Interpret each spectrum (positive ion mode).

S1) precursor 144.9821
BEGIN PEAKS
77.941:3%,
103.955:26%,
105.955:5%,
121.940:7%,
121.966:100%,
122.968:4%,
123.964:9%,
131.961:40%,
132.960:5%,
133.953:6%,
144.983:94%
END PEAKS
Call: Likely chromium adduct ion: CrC2H7NO3+. Retention 8.0 min.

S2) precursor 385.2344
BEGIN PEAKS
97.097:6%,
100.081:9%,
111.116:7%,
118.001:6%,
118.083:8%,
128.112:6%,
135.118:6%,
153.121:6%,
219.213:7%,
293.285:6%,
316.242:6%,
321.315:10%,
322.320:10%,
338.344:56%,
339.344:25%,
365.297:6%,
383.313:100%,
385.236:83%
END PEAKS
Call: Ion formula probably C22H34NaO4+. This ion alone may not settle the call. Some main peaks are unassigned, so the spectrum may be mixed. Retention 8.1 min.

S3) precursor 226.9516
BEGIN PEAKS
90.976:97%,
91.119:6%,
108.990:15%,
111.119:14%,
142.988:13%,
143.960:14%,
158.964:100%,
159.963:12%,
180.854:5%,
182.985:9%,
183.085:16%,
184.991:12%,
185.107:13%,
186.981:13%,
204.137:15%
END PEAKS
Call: Likely salt cluster ion: C3HO4F3Na3+. Retention 8.7 min.

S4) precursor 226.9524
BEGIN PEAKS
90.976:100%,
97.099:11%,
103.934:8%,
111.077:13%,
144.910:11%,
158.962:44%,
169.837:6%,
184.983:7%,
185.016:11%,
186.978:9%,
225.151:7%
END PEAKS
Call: Likely salt cluster ion: C3HO4F3Na3+. A better scan would help confirm this. Retention 8.8 min.

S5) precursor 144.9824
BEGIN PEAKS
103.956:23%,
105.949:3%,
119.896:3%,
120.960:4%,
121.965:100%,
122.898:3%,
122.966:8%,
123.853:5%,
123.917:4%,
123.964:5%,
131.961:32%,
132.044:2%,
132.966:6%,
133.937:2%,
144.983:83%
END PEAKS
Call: Likely chromium adduct ion: CrC2H7NO3+. A better scan would help confirm this. Retention 8.1 min.

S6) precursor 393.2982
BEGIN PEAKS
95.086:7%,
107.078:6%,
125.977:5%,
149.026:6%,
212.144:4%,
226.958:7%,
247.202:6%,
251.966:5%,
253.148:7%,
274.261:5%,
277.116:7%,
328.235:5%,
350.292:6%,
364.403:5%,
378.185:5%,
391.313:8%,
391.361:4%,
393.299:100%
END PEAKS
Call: Ion formula probably C22H42NaO4+. A better scan would help confirm this. Retention 8.5 min.

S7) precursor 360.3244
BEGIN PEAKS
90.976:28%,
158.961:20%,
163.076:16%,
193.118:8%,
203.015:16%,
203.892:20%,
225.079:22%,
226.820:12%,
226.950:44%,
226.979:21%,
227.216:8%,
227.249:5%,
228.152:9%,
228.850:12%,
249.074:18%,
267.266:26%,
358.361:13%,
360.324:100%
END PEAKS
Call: Ion formula probably C22H43NNaO+. This ion alone may not settle the call. Some main peaks are unassigned, so the spectrum may be mixed. Retention 8.8 min.

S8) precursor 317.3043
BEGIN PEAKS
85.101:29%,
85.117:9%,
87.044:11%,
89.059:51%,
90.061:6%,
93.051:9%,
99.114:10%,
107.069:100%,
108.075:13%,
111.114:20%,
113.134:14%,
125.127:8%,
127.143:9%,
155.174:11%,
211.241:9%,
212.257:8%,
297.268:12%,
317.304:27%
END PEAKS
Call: Likely formula C19H40O3 ([M+H]+, ion C19H41O3+). A better scan would help confirm this. Retention 7.9 min.
Chance of each structure for C19H40O3 [M+H]+: 2-(2-pentadecoxyethoxy)ethanol, CCCCCCCCCCCCCCCOCCOCCO: 0.40; 2-[2-(3,7,11-trimethyldodecoxy)ethoxy]ethanol, CC(C)CCCC(C)CCCC(C)CCOCCOCCO: 0.03; none of these: 0.57

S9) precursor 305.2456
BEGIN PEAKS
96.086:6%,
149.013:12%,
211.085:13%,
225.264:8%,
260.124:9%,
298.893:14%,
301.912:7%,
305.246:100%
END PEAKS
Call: Composition C18H34NaO2+; not identified further. This ion alone may not settle the call. Retention 8.0 min.

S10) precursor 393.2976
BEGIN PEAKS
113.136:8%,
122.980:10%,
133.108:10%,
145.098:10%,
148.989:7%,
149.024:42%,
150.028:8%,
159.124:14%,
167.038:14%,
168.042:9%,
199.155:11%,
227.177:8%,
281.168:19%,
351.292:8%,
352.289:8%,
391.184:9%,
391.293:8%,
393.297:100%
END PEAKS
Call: Ion formula probably C22H42NaO4+. A better scan would help confirm this. Retention 8.8 min.

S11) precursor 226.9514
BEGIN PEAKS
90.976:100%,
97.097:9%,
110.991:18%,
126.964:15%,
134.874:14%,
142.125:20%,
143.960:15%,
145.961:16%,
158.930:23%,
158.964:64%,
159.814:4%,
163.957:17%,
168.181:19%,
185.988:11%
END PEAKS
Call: Likely salt cluster ion: C3HO4F3Na3+. A better scan would help confirm this. Retention 8.8 min.

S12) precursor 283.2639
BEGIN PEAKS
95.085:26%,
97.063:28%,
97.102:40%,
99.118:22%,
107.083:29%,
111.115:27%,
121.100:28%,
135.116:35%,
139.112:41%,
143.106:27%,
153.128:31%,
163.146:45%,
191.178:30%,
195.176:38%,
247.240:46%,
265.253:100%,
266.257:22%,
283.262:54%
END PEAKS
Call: Assigned ions: 265.253 C18H33O+, 247.240 C18H31+. A weak lead: FA 18:1, C18H34O2, [M+H]+. Retention 8.0 min.

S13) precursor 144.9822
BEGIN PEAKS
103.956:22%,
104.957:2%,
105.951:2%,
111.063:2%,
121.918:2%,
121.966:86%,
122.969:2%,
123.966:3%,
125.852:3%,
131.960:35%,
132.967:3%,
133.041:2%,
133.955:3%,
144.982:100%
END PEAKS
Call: Ion formula probably C5H2N2NaS+. A better scan would help confirm this. Some main peaks are unassigned, so the spectrum may be mixed. Retention 8.6 min.

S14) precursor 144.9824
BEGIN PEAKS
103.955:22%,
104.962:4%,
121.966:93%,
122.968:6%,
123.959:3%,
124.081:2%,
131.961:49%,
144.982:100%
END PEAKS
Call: Ion formula probably C5H2N2NaS+. A better scan would help confirm this. Some main peaks are unassigned, so the spectrum may be mixed. Retention 8.6 min.

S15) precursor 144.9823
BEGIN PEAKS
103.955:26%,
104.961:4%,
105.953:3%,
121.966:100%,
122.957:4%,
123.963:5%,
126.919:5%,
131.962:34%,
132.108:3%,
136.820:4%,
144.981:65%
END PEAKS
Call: Likely chromium adduct ion: CrC2H7NO3+. A better scan would help confirm this. Retention 8.0 min.

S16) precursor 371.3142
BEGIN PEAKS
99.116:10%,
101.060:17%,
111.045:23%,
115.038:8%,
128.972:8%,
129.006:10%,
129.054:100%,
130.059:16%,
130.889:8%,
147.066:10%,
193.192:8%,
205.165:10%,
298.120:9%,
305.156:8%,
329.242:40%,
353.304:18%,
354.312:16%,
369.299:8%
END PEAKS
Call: Peaks explained: 353.304 C22H41O3+, 147.066 C6H11O4+, 129.054 C6H9O3+, 111.045 C6H7O2+, 101.060 C5H9O2+, 99.116 C7H15+. Ion formula probably C22H43O4+. Retention 8.5 min.

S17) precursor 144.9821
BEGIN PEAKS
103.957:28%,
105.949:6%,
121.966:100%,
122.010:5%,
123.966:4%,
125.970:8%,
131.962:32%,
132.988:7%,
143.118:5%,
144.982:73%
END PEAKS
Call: Likely chromium adduct ion: CrC2H7NO3+. Retention 7.9 min.

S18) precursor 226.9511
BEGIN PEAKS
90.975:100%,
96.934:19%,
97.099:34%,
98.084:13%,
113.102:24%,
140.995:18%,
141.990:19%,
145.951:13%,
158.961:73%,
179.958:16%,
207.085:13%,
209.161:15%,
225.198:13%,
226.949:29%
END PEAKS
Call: Likely salt cluster ion: C3H3O6Na4+. A better scan would help confirm this. Retention 8.5 min.

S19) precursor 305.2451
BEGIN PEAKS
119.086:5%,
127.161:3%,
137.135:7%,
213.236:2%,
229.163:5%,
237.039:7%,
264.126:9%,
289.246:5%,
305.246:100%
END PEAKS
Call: Ion formula probably C18H34NaO2+. This ion alone may not settle the call. Retention 7.9 min.

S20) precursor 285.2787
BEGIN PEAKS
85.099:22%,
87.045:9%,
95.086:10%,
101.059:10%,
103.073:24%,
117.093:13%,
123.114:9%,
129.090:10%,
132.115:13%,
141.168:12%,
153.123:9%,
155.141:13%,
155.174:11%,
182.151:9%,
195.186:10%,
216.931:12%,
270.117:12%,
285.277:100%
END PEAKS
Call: Ion formula probably C18H37O2+. A better scan would help confirm this. Retention 8.5 min.

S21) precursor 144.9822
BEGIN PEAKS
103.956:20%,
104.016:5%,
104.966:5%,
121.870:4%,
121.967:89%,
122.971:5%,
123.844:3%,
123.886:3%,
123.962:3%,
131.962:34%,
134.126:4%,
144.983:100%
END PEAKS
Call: Likely chromium adduct ion: CrC2H7NO3+. A better scan would help confirm this. Retention 8.1 min.

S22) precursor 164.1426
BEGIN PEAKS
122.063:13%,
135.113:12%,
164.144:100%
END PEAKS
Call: Composition C11H18N+; not identified further. A better scan would help confirm this. Retention 8.3 min.

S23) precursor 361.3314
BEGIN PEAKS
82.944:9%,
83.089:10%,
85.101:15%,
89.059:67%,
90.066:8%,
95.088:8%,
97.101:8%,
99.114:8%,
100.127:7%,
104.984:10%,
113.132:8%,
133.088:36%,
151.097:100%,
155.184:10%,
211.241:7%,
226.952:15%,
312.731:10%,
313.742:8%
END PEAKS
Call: Fragments: 151.097 C6H15O4+, 113.132 C8H17+, 85.101 C6H13+. [M+H]+ of C21H44O4; a weak lead is 2-[2-(2-pentadecoxyethoxy)ethoxy]ethanol, CCCCCCCCCCCCCCCOCCOCCOCCO or something close to it. Class: Organooxygen compounds. Retention 7.9 min.
Chance of each structure for C21H44O4 [M+H]+: 2-[2-(2-pentadecoxyethoxy)ethoxy]ethanol, CCCCCCCCCCCCCCCOCCOCCOCCO: 0.61; none of these: 0.39

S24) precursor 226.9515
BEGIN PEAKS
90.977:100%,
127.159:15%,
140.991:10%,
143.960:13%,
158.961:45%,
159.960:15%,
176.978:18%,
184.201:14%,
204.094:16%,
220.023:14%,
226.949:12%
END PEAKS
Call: Likely salt cluster ion: C3HO4F3Na3+. A better scan would help confirm this. Retention 8.6 min.

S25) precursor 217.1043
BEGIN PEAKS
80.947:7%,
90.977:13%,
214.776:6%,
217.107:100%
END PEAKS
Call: Likely inorganic or metal-containing ion. A better scan would help confirm this. Retention 8.7 min.

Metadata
Species: Homo sapiens
Mass spectrometer: maXis
Time: 4 months after first collection (Time2)
Material: hand skin swab
Method: maXis Impact, ESI positive
Extract: ethanol-water (1:1)
Title: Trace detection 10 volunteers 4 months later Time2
